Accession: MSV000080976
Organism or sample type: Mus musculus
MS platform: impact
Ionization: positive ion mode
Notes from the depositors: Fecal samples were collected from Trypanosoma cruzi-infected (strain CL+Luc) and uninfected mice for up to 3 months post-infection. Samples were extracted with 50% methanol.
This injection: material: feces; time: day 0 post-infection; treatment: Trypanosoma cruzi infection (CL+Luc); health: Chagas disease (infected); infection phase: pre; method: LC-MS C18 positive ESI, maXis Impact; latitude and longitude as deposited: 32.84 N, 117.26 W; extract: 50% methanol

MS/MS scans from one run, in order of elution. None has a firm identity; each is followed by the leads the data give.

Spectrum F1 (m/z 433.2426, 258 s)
large (above 50% of base peak) at m/z 361.221 [C16H34NaO7+ (C3H4O2 lost)], 433.243 [C19H38NaO9+ precursor].
medium (10-50%) at m/z 362.224.
small (below 10%) at m/z 120.085, 159.095, 229.078, 247.088, 303.177, 375.236.
Best ion formula, uncertain: C19H38NaO9+.
Chance of each structure for C19H38O9 [M+Na]+: CCCCOCCOCCOCCOCCOCCOCCOCCC(=O)O, p=0.23; other, p=0.77

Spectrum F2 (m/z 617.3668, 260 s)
large (above 50% of base peak) at m/z 148.008, 214.159, 242.154, 263.142 [C14H19N2O3+], 373.178, 484.250 [C26H34N3O6+], 502.260 [C26H36N3O7+], 520.270.
medium (10-50%) at m/z 355.237 [C17H31N4O4+], 395.259.
C31H49N6O7+; most likely C31H48N6O7 as [M+H]+. No structure assigned. Likely class: Polypeptides. A better scan would help confirm this.

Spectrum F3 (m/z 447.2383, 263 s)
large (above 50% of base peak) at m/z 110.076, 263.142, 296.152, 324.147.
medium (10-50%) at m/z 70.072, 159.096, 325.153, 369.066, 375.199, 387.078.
Not annotated.

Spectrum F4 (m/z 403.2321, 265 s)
large (above 50% of base peak) at m/z 331.211 [C15H32NaO6+ (C3H4O2 lost)], 403.232 [C18H36NaO8+ precursor].
medium (10-50%) at m/z 332.215.
small (below 10%) at m/z 333.218, 401.290.
C18H36NaO8+; most likely C18H36O8 as [M+Na]+. No structure assigned.
Chance of each structure for C18H36O8 [M+Na]+: CC(O)COC(C)COC(C)COC(C)COC(C)COCCC(=O)O, p=0.30; CCC(C)COCCOCCOCCOCCOCCOCCC(=O)O, p=0.12; CC(O)COC(C)COC(C)COC(C)COC(C)COC(C)C(=O)O (in silico), p=0.03; other, p=0.55

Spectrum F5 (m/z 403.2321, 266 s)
large (above 50% of base peak) at m/z 331.211 [C15H32NaO6+ (C3H4O2 lost)], 403.232 [C18H36NaO8+ precursor].
medium (10-50%) at m/z 332.215.
small (below 10%) at m/z 333.216.
C18H36NaO8+; most likely C18H36O8 as [M+Na]+. No structure assigned.
Chance of each structure for C18H36O8 [M+Na]+: CC(O)COC(C)COC(C)COC(C)COC(C)COCCC(=O)O, p=0.30; CCC(C)COCCOCCOCCOCCOCCOCCC(=O)O, p=0.12; CC(O)COC(C)COC(C)COC(C)COC(C)COC(C)C(=O)O (in silico), p=0.03; other, p=0.55

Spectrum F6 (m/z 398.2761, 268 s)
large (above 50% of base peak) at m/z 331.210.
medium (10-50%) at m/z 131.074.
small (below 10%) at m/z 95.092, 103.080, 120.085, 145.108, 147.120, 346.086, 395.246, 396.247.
Best ion formula, uncertain: C18H40NO8+. This ion alone may not settle the call.

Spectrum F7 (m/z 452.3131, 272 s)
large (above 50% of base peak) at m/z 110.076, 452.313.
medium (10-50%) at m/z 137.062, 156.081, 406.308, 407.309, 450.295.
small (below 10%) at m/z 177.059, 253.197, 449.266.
Ion formula C24H42N3O5+; adduct and structure open. A better scan would help confirm this.

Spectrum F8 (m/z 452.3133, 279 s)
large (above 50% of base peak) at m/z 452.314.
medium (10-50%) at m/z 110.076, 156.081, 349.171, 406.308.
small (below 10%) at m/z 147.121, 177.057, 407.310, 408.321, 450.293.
C24H42N3O5+; most likely C24H41N3O5 as [M+H]+. No structure assigned.

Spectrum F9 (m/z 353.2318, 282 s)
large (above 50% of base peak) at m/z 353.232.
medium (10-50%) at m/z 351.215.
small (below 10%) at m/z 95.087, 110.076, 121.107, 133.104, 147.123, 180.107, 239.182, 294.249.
Not annotated.

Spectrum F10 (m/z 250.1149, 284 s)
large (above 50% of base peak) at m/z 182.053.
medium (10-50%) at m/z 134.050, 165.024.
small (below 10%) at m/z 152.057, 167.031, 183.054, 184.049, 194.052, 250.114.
Best ion formula, uncertain: C11H16N5S+. A better scan would help confirm this. Much of the strong signal is not assigned to this ion.

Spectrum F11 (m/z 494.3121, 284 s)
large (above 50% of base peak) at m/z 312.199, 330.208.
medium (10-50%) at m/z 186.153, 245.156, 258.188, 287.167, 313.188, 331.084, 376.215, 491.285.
Best ion formula, uncertain: C27H44NO7+. The call may need more than this one scan.

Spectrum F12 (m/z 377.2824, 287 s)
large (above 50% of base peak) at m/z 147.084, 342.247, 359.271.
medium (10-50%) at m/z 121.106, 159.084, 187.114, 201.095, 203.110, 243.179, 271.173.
Best ion formula, uncertain: C22H37N2O3+. A better scan would help confirm this. Much of the strong signal is not assigned to this ion.

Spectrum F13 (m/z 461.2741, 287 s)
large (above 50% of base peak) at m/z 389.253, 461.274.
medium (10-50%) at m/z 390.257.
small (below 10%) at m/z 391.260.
C21H42NaO9+; most likely C21H42O9 as [M+Na]+. No structure assigned.
Chance of each structure for C21H42O9 [M+Na]+: CC(O)COC(C)COC(C)COC(C)COC(C)COC(C)COCCC(=O)O, p=0.24; CC(O)COC(C)COC(C)COC(C)COC(C)COC(C)COC(C)C(=O)O (in silico), p=0.11; other, p=0.65

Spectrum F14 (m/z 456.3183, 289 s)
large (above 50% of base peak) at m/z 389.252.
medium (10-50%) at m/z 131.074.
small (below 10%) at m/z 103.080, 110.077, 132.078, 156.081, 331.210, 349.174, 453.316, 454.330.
Best ion formula, uncertain: C21H46NO9+. A better scan would help confirm this.

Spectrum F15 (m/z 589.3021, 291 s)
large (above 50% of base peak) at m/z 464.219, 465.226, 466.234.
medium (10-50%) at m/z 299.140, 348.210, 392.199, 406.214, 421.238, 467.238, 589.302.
C33H41N4O6+; most likely C33H40N4O6 as [M+H]+. No structure assigned.
